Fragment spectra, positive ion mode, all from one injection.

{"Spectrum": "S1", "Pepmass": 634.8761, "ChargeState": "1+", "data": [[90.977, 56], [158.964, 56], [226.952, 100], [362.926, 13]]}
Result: Likely inorganic or metal-containing ion. Retention time: 754 s.

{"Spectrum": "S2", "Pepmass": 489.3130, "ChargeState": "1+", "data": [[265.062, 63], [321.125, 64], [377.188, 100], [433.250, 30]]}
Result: Ion C29H46O4P+, likely [M+H]+ of C29H45O4P; structure open. Retention time: 711 s.

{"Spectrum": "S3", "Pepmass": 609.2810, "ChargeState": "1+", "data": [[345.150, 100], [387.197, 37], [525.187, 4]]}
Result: Candidate ion formulas, none certain: C36H42NaO7+, score 0.08. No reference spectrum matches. Retention time: 728 s.

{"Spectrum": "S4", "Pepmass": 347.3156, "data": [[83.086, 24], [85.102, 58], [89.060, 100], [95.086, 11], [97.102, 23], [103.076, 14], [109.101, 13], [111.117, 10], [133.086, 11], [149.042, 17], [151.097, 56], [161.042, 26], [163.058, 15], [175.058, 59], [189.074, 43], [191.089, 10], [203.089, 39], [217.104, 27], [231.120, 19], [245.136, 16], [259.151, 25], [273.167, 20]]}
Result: Tentative composition C20H43O4+. Retention time: 675 s.
Peaks:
83.086 C6H11+
85.102 C6H13+
95.086 C7H11+
97.102 C7H13+
103.076 C5H11O2+
109.101 C8H13+
111.117 C8H15+
151.097 C6H15O4+
Possible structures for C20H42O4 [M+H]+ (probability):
2-[2-(2-tetradecoxyethoxy)ethoxy]ethanol, CCCCCCCCCCCCCCOCCOCCOCCO 0.16
2-[2-(2-tetradecan-5-yloxyethoxy)ethoxy]ethanol, CCCCCCCCCC(CCCC)OCCOCCOCCO 0.04
2-[2-(2-tetradecan-4-yloxyethoxy)ethoxy]ethanol, CCCCCCCCCCC(CCC)OCCOCCOCCO 0.04
1-O-(2R-methoxy-hexadecyl)-glycerol, CCCCCCCCCCCCCCC(COCC(O)CO)OC 0.04
1-[2-(2-hydroxyethoxy)ethoxy]hexadecan-2-ol, CCCCCCCCCCCCCCC(O)COCCOCCO 0.03
none of these 0.69

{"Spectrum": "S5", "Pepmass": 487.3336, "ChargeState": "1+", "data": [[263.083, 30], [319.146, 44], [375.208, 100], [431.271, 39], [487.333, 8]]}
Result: Ion C30H48O3P+, likely [M+H]+ of C30H47O3P; structure open. Retention time: 724 s.

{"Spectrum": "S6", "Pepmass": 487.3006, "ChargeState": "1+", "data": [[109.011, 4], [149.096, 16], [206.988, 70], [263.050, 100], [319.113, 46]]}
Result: Fragments with one fitting formula: 149.096 C10H13O+. Candidate ion formulas, none certain: C26H48O4PS+, score 0.08. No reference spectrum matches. Retention time: 696 s.

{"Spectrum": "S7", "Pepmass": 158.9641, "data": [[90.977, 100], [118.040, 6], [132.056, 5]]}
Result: Formula: undetermined. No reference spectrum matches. Retention time: 742 s.

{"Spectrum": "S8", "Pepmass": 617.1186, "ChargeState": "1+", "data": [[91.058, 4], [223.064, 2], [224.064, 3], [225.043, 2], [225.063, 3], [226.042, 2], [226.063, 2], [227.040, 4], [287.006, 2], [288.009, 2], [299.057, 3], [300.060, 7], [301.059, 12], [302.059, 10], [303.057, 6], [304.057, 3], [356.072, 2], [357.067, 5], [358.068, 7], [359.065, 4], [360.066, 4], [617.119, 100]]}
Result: Formula: undetermined. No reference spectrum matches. Retention time: 736 s.

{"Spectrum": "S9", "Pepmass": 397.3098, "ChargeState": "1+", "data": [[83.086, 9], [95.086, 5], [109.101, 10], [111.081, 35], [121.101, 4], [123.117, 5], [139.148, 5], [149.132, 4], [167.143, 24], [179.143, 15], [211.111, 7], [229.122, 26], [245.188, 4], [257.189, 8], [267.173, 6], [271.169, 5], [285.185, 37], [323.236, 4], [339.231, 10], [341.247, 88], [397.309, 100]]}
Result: Tentative composition C27H41O2+. Retention time: 707 s.
Peaks:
83.086 C6H11+
95.086 C7H11+
109.101 C8H13+
111.081 C7H11O+
121.101 C9H13+
123.117 C9H15+
167.143 C11H19O+
179.143 C12H19O+
229.122 C15H17O2+
285.185 C19H25O2+
397.309 precursor

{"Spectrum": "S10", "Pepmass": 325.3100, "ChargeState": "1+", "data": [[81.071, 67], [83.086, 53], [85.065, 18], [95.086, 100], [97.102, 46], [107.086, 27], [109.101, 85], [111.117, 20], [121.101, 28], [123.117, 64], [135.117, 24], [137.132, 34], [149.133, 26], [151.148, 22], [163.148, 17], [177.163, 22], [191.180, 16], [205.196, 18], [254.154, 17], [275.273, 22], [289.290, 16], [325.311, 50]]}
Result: Ion C21H41O2+, likely [M+H]+ of C21H40O2; structure open. Retention time: 676 s.
Peaks:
81.071 C6H9+
83.086 C6H11+
85.065 C5H9O+
95.086 C7H11+
97.102 C7H13+
107.086 C8H11+
109.101 C8H13+
111.117 C8H15+
121.101 C9H13+
123.117 C9H15+
135.117 C10H15+
137.132 C10H17+
149.133 C11H17+
163.148 C12H19+
177.163 C13H21+
289.290 C21H37+
325.311 precursor

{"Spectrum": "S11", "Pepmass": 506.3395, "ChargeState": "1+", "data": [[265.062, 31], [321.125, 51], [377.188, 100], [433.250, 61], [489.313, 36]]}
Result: Tentatively bis(2,4-ditert-butylphenyl) methyl phosphate, COP(=O)(Oc1ccc(C(C)(C)C)cc1C(C)(C)C)Oc1ccc(C(C)(C)C)cc1C(C)(C)C (C29H45O4P, [M+NH4]+). Retention time: 712 s.

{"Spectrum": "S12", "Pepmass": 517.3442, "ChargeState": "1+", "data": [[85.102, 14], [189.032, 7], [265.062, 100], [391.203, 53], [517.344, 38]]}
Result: Tentative composition C31H50O4P+. Class: Organic phosphoric acids and derivatives. Retention time: 765 s.
Peaks:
85.102 C6H13+
189.032 C7H10O4P+
265.062 C13H14O4P+
517.344 precursor

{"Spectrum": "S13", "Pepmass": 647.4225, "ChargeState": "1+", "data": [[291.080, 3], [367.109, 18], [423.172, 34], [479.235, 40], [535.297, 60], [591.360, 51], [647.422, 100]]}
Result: Candidate ion formulas, none certain: C30H63O14+, score 0.76. If right, neutral C30H62O14, [M+H]+. If C30H63O14+: fragments: 591.360 C26H55O14+, 535.297 C22H47O14+, 479.235 C18H39O14+, 423.172 C14H31O14+, 367.109 C10H23O14+. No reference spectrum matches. Retention time: 763 s.

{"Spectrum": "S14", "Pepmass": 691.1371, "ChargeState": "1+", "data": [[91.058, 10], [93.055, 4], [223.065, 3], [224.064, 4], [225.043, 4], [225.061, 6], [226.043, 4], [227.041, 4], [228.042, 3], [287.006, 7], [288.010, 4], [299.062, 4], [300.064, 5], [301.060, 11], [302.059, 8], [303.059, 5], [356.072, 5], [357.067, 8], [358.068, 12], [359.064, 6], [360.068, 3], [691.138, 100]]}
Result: Fragments with one fitting formula: 93.055 C3H9O3+. Formula: undetermined. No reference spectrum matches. Retention time: 781 s.

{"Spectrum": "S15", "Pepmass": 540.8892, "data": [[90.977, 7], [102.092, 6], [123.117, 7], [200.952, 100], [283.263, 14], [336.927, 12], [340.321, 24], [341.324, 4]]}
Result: Likely inorganic or metal-containing ion. Retention time: 783 s.

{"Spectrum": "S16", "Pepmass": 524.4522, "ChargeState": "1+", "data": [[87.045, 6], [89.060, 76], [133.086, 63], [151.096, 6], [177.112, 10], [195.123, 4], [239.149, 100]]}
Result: Ion C28H62NO7+, likely [M+NH4]+ of C28H58O7; structure open. Retention time: 684 s.
Peaks:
87.045 C4H7O2+
151.096 C6H15O4+
195.123 C8H19O5+
239.149 C10H23O6+
Possible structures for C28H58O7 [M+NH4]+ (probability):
CCCCCCCCCCCCCCCCOCCOCCOCCOCCOCCOCCO 0.24
CCCCCCCCCCCCCCCCC(O)COCCOCCOCCOCCOCCO (in silico) 0.03
none of these 0.73

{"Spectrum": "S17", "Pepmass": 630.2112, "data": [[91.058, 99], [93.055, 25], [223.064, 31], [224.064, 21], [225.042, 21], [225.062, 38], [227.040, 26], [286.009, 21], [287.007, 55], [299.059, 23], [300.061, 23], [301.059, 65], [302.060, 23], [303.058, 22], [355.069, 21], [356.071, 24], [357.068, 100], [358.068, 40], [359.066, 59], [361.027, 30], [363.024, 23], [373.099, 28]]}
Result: Fragments with one fitting formula: 93.055 C3H9O3+. Formula: undetermined. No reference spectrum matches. Retention time: 783 s.

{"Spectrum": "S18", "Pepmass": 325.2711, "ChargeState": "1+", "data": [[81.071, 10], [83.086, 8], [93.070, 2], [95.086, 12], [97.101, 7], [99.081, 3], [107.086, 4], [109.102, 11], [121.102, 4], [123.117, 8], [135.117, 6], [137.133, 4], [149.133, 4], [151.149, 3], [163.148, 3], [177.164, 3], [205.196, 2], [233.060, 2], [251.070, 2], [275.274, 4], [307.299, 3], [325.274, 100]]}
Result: Tentative composition C20H37O3+. Retention time: 681 s.
Peaks:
81.071 C6H9+
83.086 C6H11+
93.070 C7H9+
95.086 C7H11+
97.101 C7H13+
99.081 C6H11O+
107.086 C8H11+
109.102 C8H13+
121.102 C9H13+
123.117 C9H15+
135.117 C10H15+
137.133 C10H17+
149.133 C11H17+
151.149 C11H19+
163.148 C12H19+
177.164 C13H21+
205.196 C15H25+
325.274 precursor

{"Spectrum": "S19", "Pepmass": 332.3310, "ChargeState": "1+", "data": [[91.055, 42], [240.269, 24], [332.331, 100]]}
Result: Tentatively Benzyl-dimethyl-tetradecylammonium, CCCCCCCCCCCCCC[N+](C)(C)Cc1ccccc1 or a related isomer (C23H42N, [M]+). Retention time: 753 s.
Peaks:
91.055 C7H7+
240.269 C16H34N+
332.331 precursor
Possible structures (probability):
Benzyl-dimethyl-tetradecylammonium, CCCCCCCCCCCCCC[N+](C)(C)Cc1ccccc1 as [M]+ 0.65
Piptamine(antibiotic), CCCCCCCCCCCCCCCN(C)Cc1ccccc1 as [M+H]+ 0.05
N-benzylhexadecan-1-amine, CCCCCCCCCCCCCCCCNCc1ccccc1 as [M+H]+ 0.03
none of these 0.27

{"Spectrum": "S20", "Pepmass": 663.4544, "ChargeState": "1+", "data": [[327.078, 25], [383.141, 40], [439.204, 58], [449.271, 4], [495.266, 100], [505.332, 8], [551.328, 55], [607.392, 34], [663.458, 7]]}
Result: Likely Tris(2,4-di-tert-butylphenyl)phosphate, CC(C)(C)c1ccc(OP(=O)(Oc2ccc(C(C)(C)C)cc2C(C)(C)C)Oc2ccc(C(C)(C)C)cc2C(C)(C)C)c(C(C)(C)C)c1 (C42H63O4P, [M+H]+). Class: Organic phosphoric acids and derivatives. Retention time: 757 s.
Peaks:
327.078 C18H16O4P+
383.141 C22H24O4P+
439.204 C26H32O4P+
495.266 C30H40O4P+
607.392 C38H56O4P+
663.458 precursor
Possible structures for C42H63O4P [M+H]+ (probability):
Tris(2,4-di-tert-butylphenyl)phosphate, CC(C)(C)c1ccc(OP(=O)(Oc2ccc(C(C)(C)C)cc2C(C)(C)C)Oc2ccc(C(C)(C)C)cc2C(C)(C)C)c(C(C)(C)C)c1 0.76
tris(3,5-ditert-butylphenyl) phosphate, CC(C)(C)c1cc(OP(=O)(Oc2cc(C(C)(C)C)cc(C(C)(C)C)c2)Oc2cc(C(C)(C)C)cc(C(C)(C)C)c2)cc(C(C)(C)C)c1 0.04
none of these 0.20

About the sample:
Instrument: Q Exactive
Method: positive mode
Run type: blank
Title: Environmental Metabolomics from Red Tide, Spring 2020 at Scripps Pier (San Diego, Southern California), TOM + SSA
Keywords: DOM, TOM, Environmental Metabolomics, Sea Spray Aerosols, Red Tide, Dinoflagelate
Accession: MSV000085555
